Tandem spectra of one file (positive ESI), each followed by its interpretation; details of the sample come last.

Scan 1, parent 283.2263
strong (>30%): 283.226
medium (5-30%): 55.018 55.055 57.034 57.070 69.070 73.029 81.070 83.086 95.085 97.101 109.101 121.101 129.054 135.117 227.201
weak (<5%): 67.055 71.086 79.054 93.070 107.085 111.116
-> Tentatively the lipid MG 14:1 (C17H32O4, [M+H-H2O]+). tR 364 s.
Fragment ions: 55.018: C3H3O+ | 55.055: C4H7+ | 57.034: C3H5O+ | 57.070: C4H9+ | 67.055: C5H7+ | 69.070: C5H9+ | 71.086: C5H11+ | 73.029: C3H5O2+ | 79.054: C6H7+ | 81.070: C6H9+ | 83.086: C6H11+ | 93.070: C7H9+ | 95.085: C7H11+ | 97.101: C7H13+ | 107.085: C8H11+ | 109.101: C8H13+ | 111.116: C8H15+ | 121.101: C9H13+ | 129.054: C6H9O3+ | 135.117: C10H15+ | 227.201: C14H27O2+ (loss of C3H4O) | 283.226: C17H31O3+ precursor

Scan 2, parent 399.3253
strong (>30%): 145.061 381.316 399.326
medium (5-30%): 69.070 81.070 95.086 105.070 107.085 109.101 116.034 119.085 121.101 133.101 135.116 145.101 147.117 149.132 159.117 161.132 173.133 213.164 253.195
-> Ion formula C27H43O2+; adduct and structure open. Likely class: Steroids and steroid derivatives. tR 364 s.
Candidates, with the chance of each: 3alpha,7alpha,12alpha-trihydroxy-5beta-cholestan-26-al, CC(C=O)CCCC(C)C1CCC2C3C(O)CC4CC(O)CCC4(C)C3CC(O)C12C as [M+H-2H2O]+ 7% | 24-keto-25dehydrocholesterol, C=C(C)C(=O)CCC(C)C1CCC2C3CC=C4CC(O)CCC4(C)C3CCC12C as [M+H]+ 4% | not listed 89%
Fragment ions: 69.070: C5H9+ | 81.070: C6H9+ | 95.086: C7H11+ | 105.070: C8H9+ | 107.085: C8H11+ | 109.101: C8H13+ | 119.085: C9H11+ | 121.101: C9H13+ | 133.101: C10H13+ | 135.116: C10H15+ | 145.101: C11H13+ | 147.117: C11H15+ | 149.132: C11H17+ | 159.117: C12H15+ | 161.132: C12H17+ | 173.133: C13H17+ | 213.164: C16H21+ | 253.195: C19H25+ | 381.316: C27H41O+ (loss of H2O) | 399.326: C27H43O2+ precursor

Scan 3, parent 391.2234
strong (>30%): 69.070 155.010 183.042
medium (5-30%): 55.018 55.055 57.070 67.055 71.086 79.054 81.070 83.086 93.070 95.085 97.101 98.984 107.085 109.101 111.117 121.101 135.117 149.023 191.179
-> Ion formula probably C24H32NaO3+. This ion alone may not settle the call. tR 365 s.
Fragment ions: 55.018: C3H3O+ | 55.055: C4H7+ | 57.070: C4H9+ | 67.055: C5H7+ | 69.070: C5H9+ | 71.086: C5H11+ | 79.054: C6H7+ | 81.070: C6H9+ | 83.086: C6H11+ | 93.070: C7H9+ | 95.085: C7H11+ | 97.101: C7H13+ | 107.085: C8H11+ | 109.101: C8H13+ | 111.117: C8H15+ | 121.101: C9H13+ | 135.117: C10H15+ | 149.023: C8H5O3+ | 183.042: C10H8NaO2+ | 191.179: C14H23+

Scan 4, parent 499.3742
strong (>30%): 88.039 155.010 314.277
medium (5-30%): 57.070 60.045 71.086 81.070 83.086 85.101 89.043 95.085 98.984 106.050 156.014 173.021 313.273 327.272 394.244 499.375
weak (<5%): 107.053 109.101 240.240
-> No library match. Formula: undetermined. Fragments with one fitting formula: 106.050 C3H8NO3+, 95.085 C7H11+, 88.039 C3H6NO2+, 85.101 C6H13+, 83.086 C6H11+, 81.070 C6H9+, 71.086 C5H11+, 60.045 C2H6NO+, 57.070 C4H9+. tR 366 s.

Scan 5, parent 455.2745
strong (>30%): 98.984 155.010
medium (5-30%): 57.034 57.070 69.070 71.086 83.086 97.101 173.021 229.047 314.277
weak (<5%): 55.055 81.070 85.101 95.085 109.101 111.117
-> Tentatively the lipid LPG O-15:1 (C21H43O8P, [M+H]+). tR 367 s.
Fragment ions: 57.034: C3H5O+ | 57.070: C4H9+ | 69.070: C5H9+ | 71.086: C5H11+ | 83.086: C6H11+ | 97.101: C7H13+ | 98.984: H4O4P+ | 155.010: C3H8O5P+ | 173.021: C3H10O6P+ | 229.047: C6H14O7P+

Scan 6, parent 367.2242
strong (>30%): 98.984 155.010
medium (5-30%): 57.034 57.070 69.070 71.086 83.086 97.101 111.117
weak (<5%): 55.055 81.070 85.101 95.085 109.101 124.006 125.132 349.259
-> Tentatively the lipid LPA O-14:1 (C17H35O6P, [M+H]+). tR 367 s.
Fragment ions: 57.034: C3H5O+ | 57.070: C4H9+ | 69.070: C5H9+ | 71.086: C5H11+ | 83.086: C6H11+ | 85.101: C6H13+ | 95.085: C7H11+ | 97.101: C7H13+ | 98.984: H4O4P+ | 111.117: C8H15+ | 155.010: C3H8O5P+

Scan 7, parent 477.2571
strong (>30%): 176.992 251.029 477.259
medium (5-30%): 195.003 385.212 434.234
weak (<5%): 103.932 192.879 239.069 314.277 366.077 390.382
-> Tentatively the lipid LPG O-15:1 (C21H43O8P, [M+Na]+). tR 369 s.
Fragment ions: 176.992: C3H7NaO5P+ | 195.003: C3H9NaO6P+ | 251.029: C6H13NaO7P+ | 385.212: C18H35NaO5P+ (loss of C3H8O3) | 477.259: C21H43NaO8P+ precursor

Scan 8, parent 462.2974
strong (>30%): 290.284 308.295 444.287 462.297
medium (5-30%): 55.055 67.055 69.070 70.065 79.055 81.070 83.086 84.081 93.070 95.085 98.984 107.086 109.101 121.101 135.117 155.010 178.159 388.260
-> Probably LPE O-18:3, C23H44NO6P, as [M+H]+. tR 369 s.
Fragment ions: 55.055: C4H7+ | 67.055: C5H7+ | 69.070: C5H9+ | 70.065: C4H8N+ | 79.055: C6H7+ | 81.070: C6H9+ | 83.086: C6H11+ | 84.081: C5H10N+ | 93.070: C7H9+ | 95.085: C7H11+ | 98.984: H4O4P+ | 107.086: C8H11+ | 109.101: C8H13+ | 121.101: C9H13+ | 135.117: C10H15+ | 155.010: C3H8O5P+ | 178.159: C12H20N+ | 290.284: C20H36N+ | 308.295: C20H38NO+ | 388.260: C20H39NO4P+ (loss of C3H6O2) | 444.287: C23H43NO5P+ (loss of H2O) | 462.297: C23H45NO6P+ precursor

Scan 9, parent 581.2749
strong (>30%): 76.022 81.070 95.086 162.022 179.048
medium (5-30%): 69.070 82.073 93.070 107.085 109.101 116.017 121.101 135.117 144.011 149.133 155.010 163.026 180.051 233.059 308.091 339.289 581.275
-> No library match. Formula: undetermined. Fragments with one fitting formula: 135.117 C10H15+, 121.101 C9H13+, 109.101 C8H13+, 107.085 C8H11+, 95.086 C7H11+, 93.070 C7H9+, 81.070 C6H9+, 69.070 C5H9+. tR 370 s.

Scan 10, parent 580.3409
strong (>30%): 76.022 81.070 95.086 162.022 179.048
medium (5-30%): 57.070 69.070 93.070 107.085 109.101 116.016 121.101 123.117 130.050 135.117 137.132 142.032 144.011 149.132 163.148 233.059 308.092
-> Likely formula C30H49N3O6S ([M+H]+, ion C30H50N3O6S+). tR 371 s.
Candidates for C30H49N3O6S [M+H]+, with the chance of each: CC(C)=CCCC(C)=CCCC(C)=CCCC(C)=CCSCC(NC(=O)CCC(N)C(=O)O)C(=O)NCC(=O)O 47% | CC(C)=CCCC(C)=CCCC(C)=CCCC(C)=CCNC(CCC(=O)NC(CS)C(=O)NCC(=O)O)C(=O)O 14% | not listed 39%
Fragment ions: 57.070: C4H9+ | 69.070: C5H9+ | 76.022: C2H6NS+ | 81.070: C6H9+ | 93.070: C7H9+ | 95.086: C7H11+ | 107.085: C8H11+ | 109.101: C8H13+ | 116.016: C4H6NOS+ | 121.101: C9H13+ | 123.117: C9H15+ | 130.050: C5H8NO3+ | 135.117: C10H15+ | 137.132: C10H17+ | 142.032: C6H8NOS+ | 144.011: C5H6NO2S+ | 149.132: C11H17+ | 162.022: C5H8NO3S+ | 163.148: C12H19+

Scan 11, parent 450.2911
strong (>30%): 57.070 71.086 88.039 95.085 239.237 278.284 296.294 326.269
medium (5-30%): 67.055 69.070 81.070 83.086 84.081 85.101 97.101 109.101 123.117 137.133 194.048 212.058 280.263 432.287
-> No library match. Formula: undetermined. Fragments with one fitting formula: 137.133 C10H17+, 123.117 C9H15+, 109.101 C8H13+, 97.101 C7H13+, 95.085 C7H11+, 88.039 C3H6NO2+, 85.101 C6H13+, 84.081 C5H10N+, 83.086 C6H11+, 81.070 C6H9+, 71.086 C5H11+, 69.070 C5H9+, 67.055 C5H7+, 57.070 C4H9+. tR 374 s.

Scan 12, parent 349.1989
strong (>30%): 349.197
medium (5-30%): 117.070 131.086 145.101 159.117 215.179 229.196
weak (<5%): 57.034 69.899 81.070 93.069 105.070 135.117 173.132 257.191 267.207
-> Ion formula probably C18H30NaO5+. This ion alone may not settle the call. tR 375 s.
Fragment ions: 57.034: C3H5O+ | 81.070: C6H9+ | 93.069: C7H9+ | 105.070: C8H9+ | 117.070: C9H9+ | 131.086: C10H11+ | 135.117: C10H15+ | 145.101: C11H13+ | 159.117: C12H15+ | 173.132: C13H17+ | 215.179: C16H23+ | 229.196: C17H25+ | 349.197: C18H30NaO5+ precursor

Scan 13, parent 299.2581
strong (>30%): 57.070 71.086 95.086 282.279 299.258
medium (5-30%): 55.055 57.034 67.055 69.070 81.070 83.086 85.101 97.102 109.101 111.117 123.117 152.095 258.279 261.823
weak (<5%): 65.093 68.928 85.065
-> Probably MG 15:0, C18H36O4, as [M+H-H2O]+. tR 376 s.
Fragment ions: 55.055: C4H7+ | 57.034: C3H5O+ | 57.070: C4H9+ | 67.055: C5H7+ | 69.070: C5H9+ | 71.086: C5H11+ | 81.070: C6H9+ | 83.086: C6H11+ | 85.065: C5H9O+ | 85.101: C6H13+ | 95.086: C7H11+ | 97.102: C7H13+ | 109.101: C8H13+ | 111.117: C8H15+ | 123.117: C9H15+ | 299.258: C18H35O3+ precursor

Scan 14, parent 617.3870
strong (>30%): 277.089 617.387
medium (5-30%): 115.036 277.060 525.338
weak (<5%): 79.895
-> Ion formula probably C30H58NaO11+. tR 378 s.
Fragment ions: 115.036: C3H8NaO3+ | 277.089: C9H18NaO8+ | 617.387: C30H58NaO11+ precursor

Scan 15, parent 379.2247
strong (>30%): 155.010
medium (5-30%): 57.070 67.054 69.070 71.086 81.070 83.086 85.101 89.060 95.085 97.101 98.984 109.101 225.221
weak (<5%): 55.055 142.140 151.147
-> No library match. Formula candidates: C18H36O6P+ (score 0.23, explains 94%). Fragments with one fitting formula: 109.101 C8H13+, 97.101 C7H13+, 95.085 C7H11+, 89.060 C4H9O2+, 85.101 C6H13+, 83.086 C6H11+, 81.070 C6H9+, 71.086 C5H11+, 69.070 C5H9+, 67.054 C5H7+, 57.070 C4H9+. tR 379 s.

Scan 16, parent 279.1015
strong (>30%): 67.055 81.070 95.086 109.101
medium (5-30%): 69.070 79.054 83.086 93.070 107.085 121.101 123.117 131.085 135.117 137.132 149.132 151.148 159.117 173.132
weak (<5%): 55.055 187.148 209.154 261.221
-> Ion formula probably C18H15O3+. tR 380 s.

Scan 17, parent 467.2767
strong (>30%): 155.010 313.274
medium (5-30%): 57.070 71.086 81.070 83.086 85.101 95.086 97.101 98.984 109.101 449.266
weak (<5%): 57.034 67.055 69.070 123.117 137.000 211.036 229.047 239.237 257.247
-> Ion formula probably C22H44O8P+. Likely class: Glycerophospholipids. tR 381 s.
Fragment ions: 57.034: C3H5O+ | 57.070: C4H9+ | 67.055: C5H7+ | 69.070: C5H9+ | 71.086: C5H11+ | 81.070: C6H9+ | 83.086: C6H11+ | 85.101: C6H13+ | 95.086: C7H11+ | 97.101: C7H13+ | 98.984: H4O4P+ | 109.101: C8H13+ | 123.117: C9H15+ | 137.000: C3H6O4P+ | 155.010: C3H8O5P+ | 239.237: C16H31O+ | 313.274: C19H37O3+ | 449.266: C22H42O7P+ (loss of H2O)

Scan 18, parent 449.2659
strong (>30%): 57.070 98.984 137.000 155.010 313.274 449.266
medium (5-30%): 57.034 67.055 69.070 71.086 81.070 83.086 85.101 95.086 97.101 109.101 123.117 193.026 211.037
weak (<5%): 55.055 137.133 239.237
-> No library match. Formula candidates: C22H42O7P+ (score 0.38, explains 98%). Fragments with one fitting formula: 123.117 C9H15+, 109.101 C8H13+, 97.101 C7H13+, 95.086 C7H11+, 85.101 C6H13+, 83.086 C6H11+, 81.070 C6H9+, 71.086 C5H11+, 69.070 C5H9+, 67.055 C5H7+, 57.070 C4H9+, 57.034 C3H5O+. tR 381 s.

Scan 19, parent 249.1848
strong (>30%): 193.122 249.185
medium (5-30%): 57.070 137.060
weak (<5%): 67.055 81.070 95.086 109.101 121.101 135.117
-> Likely 3',5'-Bis(tert-butyl)-4'-hydroxyacetophenone, CC(=O)c1cc(C(C)(C)C)c(O)c(C(C)(C)C)c1 (C16H24O2, [M+H]+). tR 382 s.
Candidates for C16H24O2 [M+H]+, with the chance of each: 3',5'-Bis(tert-butyl)-4'-hydroxyacetophenone, CC(=O)c1cc(C(C)(C)C)c(O)c(C(C)(C)C)c1 75% | 1-(3,5-ditert-butyl-2-hydroxyphenyl)ethanone, CC(=O)c1cc(C(C)(C)C)cc(C(C)(C)C)c1O 3% | 7-tert-butyl-2,2,8-trimethyl-3,4-dihydrochromen-6-ol, Cc1c2c(cc(O)c1C(C)(C)C)CCC(C)(C)O2 3% | not listed 19%
Fragment ions: 57.070: C4H9+ | 95.086: C7H11+ | 135.117: C10H15+ | 137.060: C8H9O2+ | 193.122: C12H17O2+ (loss of C4H8) | 249.185: C16H25O2+ precursor

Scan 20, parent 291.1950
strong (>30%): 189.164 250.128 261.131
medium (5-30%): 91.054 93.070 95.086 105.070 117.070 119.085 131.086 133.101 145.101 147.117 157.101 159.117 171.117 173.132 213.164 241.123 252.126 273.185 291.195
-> Ion formula probably C18H27O3+. tR 383 s.
Fragment ions: 91.054: C7H7+ | 93.070: C7H9+ | 95.086: C7H11+ | 105.070: C8H9+ | 117.070: C9H9+ | 119.085: C9H11+ | 131.086: C10H11+ | 133.101: C10H13+ | 145.101: C11H13+ | 147.117: C11H15+ | 157.101: C12H13+ | 159.117: C12H15+ | 171.117: C13H15+ | 173.132: C13H17+ | 189.164: C14H21+ | 213.164: C16H21+ (loss of C2H6O3) | 273.185: C18H25O2+ (loss of H2O) | 291.195: C18H27O3+ precursor

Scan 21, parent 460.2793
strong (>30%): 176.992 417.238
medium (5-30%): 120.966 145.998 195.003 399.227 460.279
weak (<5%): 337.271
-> Tentatively the lipid LPE O-16:1 (C21H44NO6P, [M+Na]+). tR 384 s.
Fragment ions: 145.998: C2H6NNaO3P+ | 176.992: C3H7NaO5P+ | 195.003: C3H9NaO6P+ | 399.227: C19H37NaO5P+ (loss of C2H7NO) | 417.238: C19H39NaO6P+ (loss of C2H5N) | 460.279: C21H44NNaO6P+ precursor

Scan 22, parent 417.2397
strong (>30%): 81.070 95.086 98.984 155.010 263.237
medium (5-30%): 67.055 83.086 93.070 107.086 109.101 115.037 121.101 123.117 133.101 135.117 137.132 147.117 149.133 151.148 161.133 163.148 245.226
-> Ion formula probably C21H38O6P+. tR 384 s.
Candidates for C21H37O6P [M+H]+, with the chance of each: CPA(18:2(9Z,12Z)/0:0), CCCCCC=CCC=CCCCCCCCC(=O)OCC1COP(=O)(O)O1 43% | not listed 57%
Fragment ions: 67.055: C5H7+ | 81.070: C6H9+ | 83.086: C6H11+ | 93.070: C7H9+ | 95.086: C7H11+ | 98.984: H4O4P+ | 107.086: C8H11+ | 109.101: C8H13+ | 121.101: C9H13+ | 123.117: C9H15+ | 133.101: C10H13+ | 135.117: C10H15+ | 137.132: C10H17+ | 147.117: C11H15+ | 149.133: C11H17+ | 151.148: C11H19+ | 155.010: C3H8O5P+ | 161.133: C12H17+ | 163.148: C12H19+ | 245.226: C18H29+ | 263.237: C18H31O+

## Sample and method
Source given for the study: environmental samples
Mass spectrometer: Q Exactive
Study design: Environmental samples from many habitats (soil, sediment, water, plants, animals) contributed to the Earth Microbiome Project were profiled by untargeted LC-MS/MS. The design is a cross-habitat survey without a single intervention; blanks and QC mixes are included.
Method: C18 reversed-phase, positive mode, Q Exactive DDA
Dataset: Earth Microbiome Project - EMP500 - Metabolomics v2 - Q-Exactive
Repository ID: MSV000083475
